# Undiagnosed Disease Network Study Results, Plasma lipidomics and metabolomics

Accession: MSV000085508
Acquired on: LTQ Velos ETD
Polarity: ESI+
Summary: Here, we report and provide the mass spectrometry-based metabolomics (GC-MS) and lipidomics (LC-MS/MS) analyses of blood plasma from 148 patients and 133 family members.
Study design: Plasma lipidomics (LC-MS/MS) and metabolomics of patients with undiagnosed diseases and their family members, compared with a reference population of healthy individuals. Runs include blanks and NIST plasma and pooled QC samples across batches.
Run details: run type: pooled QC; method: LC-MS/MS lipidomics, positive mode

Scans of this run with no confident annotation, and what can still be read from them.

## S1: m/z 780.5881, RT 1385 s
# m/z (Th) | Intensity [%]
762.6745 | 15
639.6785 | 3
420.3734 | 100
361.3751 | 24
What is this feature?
Likely the lipid PE 40:3 (C45H84NO8P, [M+H-H2O]+).

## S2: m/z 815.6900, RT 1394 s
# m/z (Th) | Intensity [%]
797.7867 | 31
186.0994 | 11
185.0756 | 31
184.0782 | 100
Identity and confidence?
Ion formula probably C47H94N2O6P+. What was isolated is the M+2 isotope of that ion.

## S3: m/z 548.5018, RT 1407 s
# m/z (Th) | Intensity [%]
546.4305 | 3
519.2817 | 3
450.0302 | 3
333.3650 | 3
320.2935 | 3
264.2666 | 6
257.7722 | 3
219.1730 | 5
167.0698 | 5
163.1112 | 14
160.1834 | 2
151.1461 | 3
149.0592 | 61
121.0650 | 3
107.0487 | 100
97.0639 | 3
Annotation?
Likely Irganox 1076, CCCCCCCCCCCCCCCCCCOC(=O)CCc1cc(C(C)(C)C)c(O)c(C(C)(C)C)c1 or a close isomer (C35H62O3, [M+NH4]+). Class: Fatty Acyls.
Peak assignments: 219.1730 = C15H23O+; 167.0698 = C9H11O3+; 163.1112 = C11H15O+; 149.0592 = C9H9O2+; 107.0487 = C7H7O+
Candidates for C35H62O3 [M+NH4]+, with the chance of each: Irganox 1076, CCCCCCCCCCCCCCCCCCOC(=O)CCc1cc(C(C)(C)C)c(O)c(C(C)(C)C)c1 0.80; not listed 0.20

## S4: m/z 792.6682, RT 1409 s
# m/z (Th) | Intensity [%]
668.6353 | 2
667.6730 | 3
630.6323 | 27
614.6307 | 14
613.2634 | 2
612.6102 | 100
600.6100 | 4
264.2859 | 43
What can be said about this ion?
The ion is C48H90NO7+. A better scan would help confirm this.

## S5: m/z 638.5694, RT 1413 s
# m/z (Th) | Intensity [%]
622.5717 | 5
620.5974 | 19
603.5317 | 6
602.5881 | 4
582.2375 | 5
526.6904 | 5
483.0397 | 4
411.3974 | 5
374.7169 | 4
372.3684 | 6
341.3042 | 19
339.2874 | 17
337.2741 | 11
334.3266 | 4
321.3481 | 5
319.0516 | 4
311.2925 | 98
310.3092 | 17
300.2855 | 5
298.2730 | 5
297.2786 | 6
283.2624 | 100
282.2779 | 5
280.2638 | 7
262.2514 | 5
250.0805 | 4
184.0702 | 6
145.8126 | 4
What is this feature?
Likely formula C39H72O5 ([M+NH4]+, ion C39H76NO5+). Class: Glycerolipids.
Peak assignments: 603.5317 = C39H71O4+; 341.3042 = C21H41O3+; 339.2874 = C21H39O3+; 337.2741 = C21H37O3+; 311.2925 = C20H39O2+; 310.3092 = C20H40NO+; 298.2730 = C18H36NO2+; 297.2786 = C19H37O2+; 283.2624 = C18H35O2+; 282.2779 = C18H36NO+; 280.2638 = C18H34NO+; 262.2514 = C18H32N+

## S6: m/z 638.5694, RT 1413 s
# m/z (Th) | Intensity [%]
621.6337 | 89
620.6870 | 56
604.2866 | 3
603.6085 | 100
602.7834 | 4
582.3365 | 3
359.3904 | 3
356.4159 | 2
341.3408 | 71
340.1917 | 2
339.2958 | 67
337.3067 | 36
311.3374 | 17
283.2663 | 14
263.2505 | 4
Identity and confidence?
Ion formula probably C39H76NO5+. Much of the strong signal is not assigned to this ion.

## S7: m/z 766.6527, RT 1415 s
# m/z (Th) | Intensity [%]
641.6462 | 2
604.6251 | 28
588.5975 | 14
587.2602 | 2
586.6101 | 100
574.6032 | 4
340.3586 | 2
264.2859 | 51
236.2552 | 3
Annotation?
The ion is C46H88NO7+. A better scan would help confirm this.

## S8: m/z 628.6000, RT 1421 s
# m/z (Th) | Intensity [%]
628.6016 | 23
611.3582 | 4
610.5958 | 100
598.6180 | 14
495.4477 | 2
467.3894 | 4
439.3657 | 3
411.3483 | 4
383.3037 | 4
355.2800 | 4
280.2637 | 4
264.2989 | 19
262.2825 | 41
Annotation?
The ion is C42H78NO2+. A better scan would help confirm this.

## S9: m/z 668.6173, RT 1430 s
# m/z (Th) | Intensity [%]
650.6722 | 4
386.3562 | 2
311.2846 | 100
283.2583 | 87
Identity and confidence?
Ion formula probably C41H82NO5+.

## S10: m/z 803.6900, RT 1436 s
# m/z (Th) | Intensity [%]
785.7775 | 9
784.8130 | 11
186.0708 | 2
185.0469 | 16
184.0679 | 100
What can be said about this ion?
Ion formula probably C46H94N2O6P+. What was isolated is the M+2 isotope of that ion.

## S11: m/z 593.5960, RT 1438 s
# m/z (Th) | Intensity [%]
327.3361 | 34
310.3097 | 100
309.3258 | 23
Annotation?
Likely CCCCCCCCCCCCCCCCCC(=O)NCCNC(=O)CCCCCCCCCCCCCCCCC or a close isomer (C38H76N2O2, [M+H]+). Class: Fatty Acyls.
Peak assignments: 327.3361 = C20H43N2O+; 310.3097 = C20H40NO+; 309.3258 = C20H41N2+
Candidates for C38H76N2O2 [M+H]+, with the chance of each: CCCCCCCCCCCCCCCCCC(=O)NCCNC(=O)CCCCCCCCCCCCCCCCC 0.75; not listed 0.25

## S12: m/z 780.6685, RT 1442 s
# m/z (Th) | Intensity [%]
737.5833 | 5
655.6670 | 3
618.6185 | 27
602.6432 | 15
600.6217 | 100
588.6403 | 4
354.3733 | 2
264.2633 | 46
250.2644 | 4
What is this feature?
Ion formula probably C47H90NO7+.

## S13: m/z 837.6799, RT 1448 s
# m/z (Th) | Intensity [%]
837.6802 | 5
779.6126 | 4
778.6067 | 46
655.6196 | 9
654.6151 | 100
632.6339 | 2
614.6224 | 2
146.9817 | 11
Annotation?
Likely the lipid SM 42:1;O2 (C47H95N2O6P, [M+Na]+).
Peak assignments: 837.6802 = C47H95N2NaO6P+ precursor; 778.6067 = C44H86NNaO6P+; 146.9817 = C2H5NaO4P+

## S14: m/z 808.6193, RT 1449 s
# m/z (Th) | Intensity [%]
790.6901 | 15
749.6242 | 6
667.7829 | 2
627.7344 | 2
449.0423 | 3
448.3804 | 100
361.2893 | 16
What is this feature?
The ion is C47H87NO7P+. Class: Glycerophospholipids. A better scan would help confirm this.
Peak assignments: 361.2893 = C27H37+

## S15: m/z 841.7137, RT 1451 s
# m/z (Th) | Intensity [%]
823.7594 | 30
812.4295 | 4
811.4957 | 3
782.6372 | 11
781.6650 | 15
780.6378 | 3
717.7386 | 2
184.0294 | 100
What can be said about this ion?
Ion formula probably C49H98N2O6P+. A better scan would help confirm this.

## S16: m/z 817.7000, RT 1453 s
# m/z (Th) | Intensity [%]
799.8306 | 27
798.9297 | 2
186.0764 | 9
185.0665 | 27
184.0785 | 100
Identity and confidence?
Ion formula probably C47H96N2O6P+. What was isolated is the M+2 isotope of that ion.

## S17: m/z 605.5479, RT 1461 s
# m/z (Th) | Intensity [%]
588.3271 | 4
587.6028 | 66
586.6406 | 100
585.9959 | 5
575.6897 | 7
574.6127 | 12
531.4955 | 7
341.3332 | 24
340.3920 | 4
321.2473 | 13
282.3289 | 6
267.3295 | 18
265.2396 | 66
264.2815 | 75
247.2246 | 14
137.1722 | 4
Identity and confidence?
The ion is C39H73O4+. A better scan would help confirm this.

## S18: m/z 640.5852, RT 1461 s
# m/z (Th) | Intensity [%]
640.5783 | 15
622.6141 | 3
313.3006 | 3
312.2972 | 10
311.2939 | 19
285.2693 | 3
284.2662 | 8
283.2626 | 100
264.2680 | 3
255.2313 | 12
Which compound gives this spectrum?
Ion formula probably C39H78NO5+.
Peak assignments: 640.5783 = C39H78NO5+ precursor; 311.2939 = C20H39O2+; 283.2626 = C18H35O2+; 255.2313 = C16H31O2+

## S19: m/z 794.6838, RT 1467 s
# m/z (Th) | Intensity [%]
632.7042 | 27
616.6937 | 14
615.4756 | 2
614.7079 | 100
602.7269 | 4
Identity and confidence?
The ion is C48H92NO7+. A better scan would help confirm this. Much of the strong signal is not assigned to this ion.
